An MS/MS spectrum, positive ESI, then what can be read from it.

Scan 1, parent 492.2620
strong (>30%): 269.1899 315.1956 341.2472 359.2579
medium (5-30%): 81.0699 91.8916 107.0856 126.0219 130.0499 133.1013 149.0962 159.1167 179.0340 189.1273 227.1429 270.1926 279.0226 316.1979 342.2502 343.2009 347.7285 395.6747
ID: Low-mass fragments fit 159.1167 C12H15+, 149.0962 C10H13O+, 133.1013 C10H13+, 130.0499 C5H8NO3+, 107.0856 C8H11+, 81.0699 C6H9+. Retention time: 3.6 min.

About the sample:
Sample origin: Mus sp.
Acquired on: Q Exactive
Preparation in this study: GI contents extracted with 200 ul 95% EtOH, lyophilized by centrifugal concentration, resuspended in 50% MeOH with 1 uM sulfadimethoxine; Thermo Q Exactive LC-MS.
Material: large intestine lumen contents
Project: Mice GI lumen contents
Keywords: Metabolomics, Mice, Mice GI contents
